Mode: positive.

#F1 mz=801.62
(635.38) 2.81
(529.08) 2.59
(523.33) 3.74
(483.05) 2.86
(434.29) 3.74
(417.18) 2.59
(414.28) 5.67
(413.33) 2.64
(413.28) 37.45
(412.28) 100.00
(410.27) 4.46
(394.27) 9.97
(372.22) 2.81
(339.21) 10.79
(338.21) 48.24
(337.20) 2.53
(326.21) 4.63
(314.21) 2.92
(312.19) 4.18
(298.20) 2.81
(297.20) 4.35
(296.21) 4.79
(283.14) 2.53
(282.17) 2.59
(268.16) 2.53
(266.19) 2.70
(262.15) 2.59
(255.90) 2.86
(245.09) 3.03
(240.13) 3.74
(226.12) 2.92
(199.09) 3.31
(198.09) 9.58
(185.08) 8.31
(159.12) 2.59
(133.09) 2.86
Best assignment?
Best ion formula, uncertain: C45H87NO8P+. Retention time: 6.2 min.

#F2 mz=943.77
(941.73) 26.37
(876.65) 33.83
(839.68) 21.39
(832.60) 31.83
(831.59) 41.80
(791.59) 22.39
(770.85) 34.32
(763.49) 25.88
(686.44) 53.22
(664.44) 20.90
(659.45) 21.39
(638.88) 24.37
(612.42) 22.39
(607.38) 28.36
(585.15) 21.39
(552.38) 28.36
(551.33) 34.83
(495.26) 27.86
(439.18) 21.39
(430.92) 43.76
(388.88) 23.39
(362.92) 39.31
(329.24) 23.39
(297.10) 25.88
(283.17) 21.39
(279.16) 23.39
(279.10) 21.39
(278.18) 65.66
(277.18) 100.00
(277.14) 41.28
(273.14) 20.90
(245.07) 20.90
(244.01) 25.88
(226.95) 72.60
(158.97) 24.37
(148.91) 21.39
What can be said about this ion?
Best ion formula, uncertain: C60H104NaO6+. This ion alone may not settle the call. Retention time: 11.8 min.

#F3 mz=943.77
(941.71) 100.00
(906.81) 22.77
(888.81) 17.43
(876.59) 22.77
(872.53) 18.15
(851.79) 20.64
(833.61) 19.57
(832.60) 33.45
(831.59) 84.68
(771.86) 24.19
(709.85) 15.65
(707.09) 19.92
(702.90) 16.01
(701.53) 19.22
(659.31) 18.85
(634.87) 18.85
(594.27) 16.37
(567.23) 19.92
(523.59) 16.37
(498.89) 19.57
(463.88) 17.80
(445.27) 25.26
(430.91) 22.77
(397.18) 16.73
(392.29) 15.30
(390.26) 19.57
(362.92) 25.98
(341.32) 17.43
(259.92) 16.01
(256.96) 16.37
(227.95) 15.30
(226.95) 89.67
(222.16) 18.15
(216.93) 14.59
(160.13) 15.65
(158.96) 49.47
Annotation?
Best ion formula, uncertain: C60H104NaO6+. This ion alone may not settle the call. Retention time: 12.3 min.

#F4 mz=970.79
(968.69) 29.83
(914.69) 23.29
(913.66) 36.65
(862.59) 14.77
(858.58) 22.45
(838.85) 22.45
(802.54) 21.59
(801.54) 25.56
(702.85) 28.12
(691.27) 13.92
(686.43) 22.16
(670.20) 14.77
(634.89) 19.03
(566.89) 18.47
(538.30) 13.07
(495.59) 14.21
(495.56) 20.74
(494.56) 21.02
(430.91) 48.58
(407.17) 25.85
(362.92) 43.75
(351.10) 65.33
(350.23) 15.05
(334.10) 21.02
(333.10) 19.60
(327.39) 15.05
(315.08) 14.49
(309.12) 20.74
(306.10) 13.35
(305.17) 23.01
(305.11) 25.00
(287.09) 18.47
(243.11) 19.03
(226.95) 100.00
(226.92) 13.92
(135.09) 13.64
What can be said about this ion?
Best ion formula, uncertain: C63H104NO6+. Retention time: 11.9 min.

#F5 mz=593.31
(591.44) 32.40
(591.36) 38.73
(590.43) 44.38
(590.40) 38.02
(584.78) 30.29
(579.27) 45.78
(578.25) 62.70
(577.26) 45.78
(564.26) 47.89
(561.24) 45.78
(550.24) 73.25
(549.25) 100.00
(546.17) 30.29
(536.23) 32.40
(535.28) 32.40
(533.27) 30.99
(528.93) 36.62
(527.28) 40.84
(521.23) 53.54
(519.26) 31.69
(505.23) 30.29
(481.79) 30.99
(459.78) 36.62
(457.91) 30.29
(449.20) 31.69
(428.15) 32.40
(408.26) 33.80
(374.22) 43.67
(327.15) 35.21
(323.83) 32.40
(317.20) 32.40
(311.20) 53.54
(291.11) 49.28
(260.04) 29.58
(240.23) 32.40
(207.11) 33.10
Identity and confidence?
[M+H]+ of C30H44N2O10; best candidate, uncertain: Hexobendine, COc1cc(C(=O)OCCCN(C)CCN(C)CCCOC(=O)c2cc(OC)c(OC)c(OC)c2)cc(OC)c1OC. Retention time: 8.0 min.
Possible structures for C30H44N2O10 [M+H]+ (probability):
Hexobendine, COc1cc(C(=O)OCCCN(C)CCN(C)CCCOC(=O)c2cc(OC)c(OC)c(OC)c2)cc(OC)c1OC 0.58
none of these 0.42

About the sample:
Organism: Cyanobacteria
Acquired on: maXis
Preparation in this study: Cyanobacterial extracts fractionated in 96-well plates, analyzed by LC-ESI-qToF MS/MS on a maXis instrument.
Method: LC-ESI-qToF MS/MS, maXis
Project: Cyanobacteria
